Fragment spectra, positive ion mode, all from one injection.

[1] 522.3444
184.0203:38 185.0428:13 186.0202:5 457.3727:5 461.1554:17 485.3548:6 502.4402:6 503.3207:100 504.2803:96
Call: Ion formula probably C26H51NO7P+. What was isolated is the M+2 isotope of that ion. RT 413 s.

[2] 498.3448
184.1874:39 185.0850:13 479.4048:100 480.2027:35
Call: Ion formula probably C24H51NO7P+. What was isolated is the M+2 isotope of that ion. RT 444 s.

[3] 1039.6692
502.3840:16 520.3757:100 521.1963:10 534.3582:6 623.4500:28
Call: Ion formula probably C52H101N2O14P2+. A better scan would help confirm this. Much of the strong signal is not assigned to this ion. RT 407 s.

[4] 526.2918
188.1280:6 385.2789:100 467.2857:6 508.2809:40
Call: Ion formula probably C27H45NO7P+. RT 391 s.

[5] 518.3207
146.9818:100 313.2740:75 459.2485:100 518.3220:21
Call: Tentatively the lipid LPC 16:0 (C24H50NO7P, [M+Na]+). RT 429 s.
Peaks: 146.9818 = C2H5NaO4P+; 313.2740 = C19H37O3+; 459.2485 = C21H41NaO7P+ (loss of C3H9N); 518.3220 = C24H50NNaO7P+ precursor

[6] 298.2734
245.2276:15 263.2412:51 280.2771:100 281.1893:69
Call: Ion formula C18H36NO2+; adduct and structure open. Much of the strong signal is not assigned to this ion. RT 403 s.

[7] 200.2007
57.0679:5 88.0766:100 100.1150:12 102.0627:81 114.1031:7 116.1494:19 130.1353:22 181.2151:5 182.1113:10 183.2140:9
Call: Ion C12H26NO+, likely [M+H]+ of C12H25NO; structure open. RT 363 s.
Peaks: 88.0766 = C4H10NO+
Candidates for C12H25NO [M+H]+, with the chance of each: Dodecanamide, CCCCCCCCCCCC(N)=O, p=0.32; other, p=0.68

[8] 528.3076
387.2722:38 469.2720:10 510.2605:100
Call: Ion formula C27H47NO7P+; adduct and structure open. A better scan would help confirm this. Much of the strong signal is not assigned to this ion. RT 424 s.

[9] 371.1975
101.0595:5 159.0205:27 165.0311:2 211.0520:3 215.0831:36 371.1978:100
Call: Likely metal adduct ion. RT 391 s.

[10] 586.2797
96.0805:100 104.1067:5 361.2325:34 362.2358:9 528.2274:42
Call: Small ions: 104.1067 C5H14NO+, 96.0805 C6H10N+. No confident formula. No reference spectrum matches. RT 439 s.

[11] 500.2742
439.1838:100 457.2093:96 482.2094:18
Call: Ion formula C23H44NNaO7P+; adduct and structure open. A better scan would help confirm this. Much of the strong signal is not assigned to this ion. RT 420 s.

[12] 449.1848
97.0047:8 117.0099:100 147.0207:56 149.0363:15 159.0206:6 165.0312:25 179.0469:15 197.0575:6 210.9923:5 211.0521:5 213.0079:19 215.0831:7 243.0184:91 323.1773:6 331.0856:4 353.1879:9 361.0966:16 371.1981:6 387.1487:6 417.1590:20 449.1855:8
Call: Ion formula probably C20H35O7P2+. RT 376 s.
Peaks: 97.0047 = CH6O3P+; 147.0207 = C5H8O3P+; 149.0363 = C5H10O3P+; 159.0206 = C6H8O3P+; 165.0312 = C5H10O4P+; 179.0469 = C6H12O4P+; 210.9923 = C5H9O5P2+; 211.0521 = C10H12O3P+; 213.0079 = C5H11O5P2+; 215.0831 = C10H16O3P+; 243.0184 = C6H13O6P2+; 323.1773 = C18H28O3P+; 331.0856 = C14H21O5P2+; 353.1879 = C19H30O4P+ (loss of CH5O3P); 361.0966 = C15H23O6P2+ (loss of C5H12O); 387.1487 = C18H29O5P2+ (loss of C2H6O2); 417.1590 = C19H31O6P2+ (loss of CH4O); 449.1855 = C20H35O7P2+ precursor

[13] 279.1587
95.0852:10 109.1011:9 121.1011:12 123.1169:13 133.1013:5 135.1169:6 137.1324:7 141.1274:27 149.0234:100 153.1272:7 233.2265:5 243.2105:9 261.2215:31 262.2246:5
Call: Ion C16H23O4+, likely [M+H]+ of C16H22O4; structure open. Class: Benzene and substituted derivatives. RT 353 s.
Peaks: 95.0852 = C7H11+; 109.1011 = C8H13+; 121.1011 = C9H13+; 123.1169 = C9H15+; 133.1013 = C10H13+; 135.1169 = C10H15+; 137.1324 = C10H17+; 141.1274 = C9H17O+; 149.0234 = C8H5O3+; 153.1272 = C10H17O+
Candidates for C16H22O4 [M+H]+, with the chance of each: Dibutyl phthalate, CCCCOC(=O)c1ccccc1C(=O)OCCCC, p=0.30; Diisobutyl phthalate, CC(C)COC(=O)c1ccccc1C(=O)OCC(C)C, p=0.10; MEHP, CCCCC(CC)COC(=O)c1ccccc1C(=O)O, p=0.04; other, p=0.56

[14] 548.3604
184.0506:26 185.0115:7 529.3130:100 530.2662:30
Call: Ion formula probably C28H53NO7P+. What was isolated is the M+2 isotope of that ion. RT 433 s.

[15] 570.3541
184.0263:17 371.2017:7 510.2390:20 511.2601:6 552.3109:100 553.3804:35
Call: Ion formula C30H53NO7P+; adduct and structure open. A better scan would help confirm this. Much of the strong signal is not assigned to this ion. RT 436 s.

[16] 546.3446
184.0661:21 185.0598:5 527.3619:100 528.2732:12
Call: Ion formula probably C28H51NO7P+. What was isolated is the M+2 isotope of that ion. RT 400 s.

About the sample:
Organism: Homo sapiens
Run details: extract: modified Folch chloroform/methanol; material: plasma; method: LC-MS positive mode, Orbitrap Velos, CSH column
Study: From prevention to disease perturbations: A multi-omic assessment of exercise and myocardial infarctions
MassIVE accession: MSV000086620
